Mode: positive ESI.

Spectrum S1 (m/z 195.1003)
(135.043 100) = C8H7O2+ (loss of C3H8O); (107.048 54); (108.053 17); (125.017 10); (162.079 9); (137.025 9); (147.985 8); (170.962 8); (89.038 8) = C7H5+; (168.923 7); (106.036 7); (117.934 7); (126.069 7); (178.025 7); (118.962 6); (134.941 6); (98.061 6); (124.111 6); (186.933 6); (79.055 5) = C6H7+; (137.131 5); (88.954 5); (84.959 5); (136.046 5)
-> Likely formula C11H14O3 ([M+H]+, ion C11H15O3+). A better scan would help confirm this. (p = 0.84). tR 142 s.

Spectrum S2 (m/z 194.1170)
(135.044 100) = C8H7O2+ (loss of C3H9N); (107.049 79) = C7H7O+ (loss of C4H9NO); (136.047 17); (93.069 8) = C7H9+; (108.049 8); (128.936 7); (79.054 7) = C6H7+; (89.038 7) = C7H5+; (95.012 7); (160.935 6); (155.900 6); (84.006 6); (153.138 6); (111.934 5); (146.974 5); (90.903 5); (126.922 5); (96.054 4); (124.111 4); (173.931 4); (194.117 4) = C11H16NO2+ precursor; (151.949 4); (170.920 4); (192.109 3)
-> Ion formula probably C11H16NO2+. A better scan would help confirm this. (p = 0.90). tR 132 s.

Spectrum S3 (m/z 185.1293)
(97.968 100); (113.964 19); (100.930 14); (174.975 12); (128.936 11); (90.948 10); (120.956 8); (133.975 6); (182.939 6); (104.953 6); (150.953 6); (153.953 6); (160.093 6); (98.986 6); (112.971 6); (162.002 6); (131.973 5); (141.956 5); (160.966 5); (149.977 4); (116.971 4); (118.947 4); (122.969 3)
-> Ion formula probably C9H17N2O2+. This ion alone may not settle the call. Some main peaks are unassigned, so the spectrum may be mixed. tR 75 s.

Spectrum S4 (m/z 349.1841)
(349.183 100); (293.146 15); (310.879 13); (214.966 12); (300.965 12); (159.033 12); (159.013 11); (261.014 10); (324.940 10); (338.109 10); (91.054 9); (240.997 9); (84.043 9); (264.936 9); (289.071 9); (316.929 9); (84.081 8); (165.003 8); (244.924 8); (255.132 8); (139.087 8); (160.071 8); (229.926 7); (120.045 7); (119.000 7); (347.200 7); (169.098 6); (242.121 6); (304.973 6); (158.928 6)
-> Ion formula probably C18H23F2N4O+. A better scan would help confirm this. tR 147 s.

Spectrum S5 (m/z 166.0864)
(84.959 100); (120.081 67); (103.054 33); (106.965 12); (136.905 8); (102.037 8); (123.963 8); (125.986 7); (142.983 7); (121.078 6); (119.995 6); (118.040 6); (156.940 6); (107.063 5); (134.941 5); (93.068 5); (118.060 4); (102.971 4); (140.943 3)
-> Ion formula C9H12NO2+; adduct and structure open. A better scan would help confirm this. Some main peaks are unassigned, so the spectrum may be mixed. tR 58 s.

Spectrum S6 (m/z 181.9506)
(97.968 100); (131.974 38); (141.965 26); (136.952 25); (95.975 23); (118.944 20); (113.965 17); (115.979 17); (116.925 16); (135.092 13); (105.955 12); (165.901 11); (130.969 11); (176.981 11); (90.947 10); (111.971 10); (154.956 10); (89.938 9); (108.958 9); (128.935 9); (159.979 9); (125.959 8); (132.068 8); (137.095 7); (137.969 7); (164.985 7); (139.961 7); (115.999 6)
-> Likely inorganic or metal-containing ion. (p = 0.65). tR 130 s.

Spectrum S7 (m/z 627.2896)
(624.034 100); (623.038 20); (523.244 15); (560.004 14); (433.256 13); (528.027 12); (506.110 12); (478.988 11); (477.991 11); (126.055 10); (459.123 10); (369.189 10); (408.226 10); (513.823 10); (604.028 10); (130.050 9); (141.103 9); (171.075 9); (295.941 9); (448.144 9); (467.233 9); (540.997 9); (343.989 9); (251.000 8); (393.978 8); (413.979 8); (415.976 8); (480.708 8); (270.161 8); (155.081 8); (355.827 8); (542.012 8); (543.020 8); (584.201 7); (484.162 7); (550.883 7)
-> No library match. No formula scored well. Fragments with one fitting formula: 141.103 C7H13N2O+, 130.050 C5H8NO3+, 126.055 C6H8NO2+. tR 140 s.

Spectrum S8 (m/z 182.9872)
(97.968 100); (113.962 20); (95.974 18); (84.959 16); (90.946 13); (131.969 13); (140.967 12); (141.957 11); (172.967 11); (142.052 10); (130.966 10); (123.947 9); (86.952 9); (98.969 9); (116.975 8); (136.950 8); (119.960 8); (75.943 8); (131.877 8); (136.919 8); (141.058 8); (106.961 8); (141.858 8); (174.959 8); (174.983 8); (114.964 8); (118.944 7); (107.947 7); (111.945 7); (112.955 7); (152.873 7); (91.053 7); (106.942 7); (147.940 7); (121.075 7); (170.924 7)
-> Likely inorganic or metal-containing ion. (p = 0.65). tR 71 s.

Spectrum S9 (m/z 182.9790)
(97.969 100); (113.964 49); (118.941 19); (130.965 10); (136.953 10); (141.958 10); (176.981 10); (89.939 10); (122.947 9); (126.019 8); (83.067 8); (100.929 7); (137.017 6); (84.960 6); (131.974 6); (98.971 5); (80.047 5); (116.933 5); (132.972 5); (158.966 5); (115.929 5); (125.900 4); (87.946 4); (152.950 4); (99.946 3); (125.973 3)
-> Likely inorganic or metal-containing ion. (p = 0.80). tR 133 s.

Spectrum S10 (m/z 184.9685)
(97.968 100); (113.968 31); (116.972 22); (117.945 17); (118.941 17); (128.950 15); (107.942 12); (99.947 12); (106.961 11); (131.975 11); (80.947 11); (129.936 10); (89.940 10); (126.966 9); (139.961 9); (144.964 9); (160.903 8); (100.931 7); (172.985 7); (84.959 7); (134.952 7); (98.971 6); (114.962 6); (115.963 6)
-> Likely inorganic or metal-containing ion. (p = 0.65). tR 65 s.

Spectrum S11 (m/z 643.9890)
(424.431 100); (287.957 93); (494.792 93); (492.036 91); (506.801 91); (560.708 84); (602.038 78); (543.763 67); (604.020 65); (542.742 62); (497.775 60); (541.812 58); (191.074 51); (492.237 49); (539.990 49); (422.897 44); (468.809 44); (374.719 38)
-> Likely inorganic or metal-containing ion. (p = 0.65). tR 130 s.

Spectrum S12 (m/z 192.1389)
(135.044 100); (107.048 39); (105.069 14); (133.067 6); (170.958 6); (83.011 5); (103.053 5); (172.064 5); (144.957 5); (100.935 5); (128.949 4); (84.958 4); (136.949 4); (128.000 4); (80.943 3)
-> Ion formula probably C12H18NO+. A better scan would help confirm this. Some main peaks are unassigned, so the spectrum may be mixed. tR 137 s.

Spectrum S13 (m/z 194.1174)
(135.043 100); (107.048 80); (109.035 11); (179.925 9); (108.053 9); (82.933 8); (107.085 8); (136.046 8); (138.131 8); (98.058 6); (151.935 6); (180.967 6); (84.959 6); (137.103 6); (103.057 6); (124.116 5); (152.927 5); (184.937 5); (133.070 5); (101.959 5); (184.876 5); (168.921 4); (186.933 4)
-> Ion formula C11H16NO2+; adduct and structure open. A better scan would help confirm this. tR 90 s.

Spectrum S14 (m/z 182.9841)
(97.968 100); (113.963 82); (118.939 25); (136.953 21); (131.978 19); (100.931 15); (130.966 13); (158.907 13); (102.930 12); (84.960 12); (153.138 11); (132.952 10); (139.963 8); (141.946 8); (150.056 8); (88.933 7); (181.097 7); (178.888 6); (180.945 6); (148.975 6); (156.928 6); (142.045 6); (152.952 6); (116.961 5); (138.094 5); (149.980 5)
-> Likely inorganic or metal-containing ion. (p = 0.65). tR 64 s.

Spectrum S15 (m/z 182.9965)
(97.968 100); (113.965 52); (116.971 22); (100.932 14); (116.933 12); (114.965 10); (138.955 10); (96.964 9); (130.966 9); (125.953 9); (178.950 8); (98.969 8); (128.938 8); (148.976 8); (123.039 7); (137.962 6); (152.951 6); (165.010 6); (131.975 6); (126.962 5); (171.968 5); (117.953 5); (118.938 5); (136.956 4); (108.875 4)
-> Likely inorganic or metal-containing ion. (p = 0.65). tR 125 s.

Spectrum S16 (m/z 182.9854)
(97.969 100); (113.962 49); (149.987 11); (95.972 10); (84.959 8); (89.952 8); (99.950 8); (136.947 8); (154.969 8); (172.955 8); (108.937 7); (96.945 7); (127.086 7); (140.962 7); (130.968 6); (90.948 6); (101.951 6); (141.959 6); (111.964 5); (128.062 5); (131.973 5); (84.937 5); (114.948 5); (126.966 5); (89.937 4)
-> Likely inorganic or metal-containing ion. (p = 0.65). tR 109 s.

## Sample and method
Mass spectrometer: maXis
Run type: blank
Method: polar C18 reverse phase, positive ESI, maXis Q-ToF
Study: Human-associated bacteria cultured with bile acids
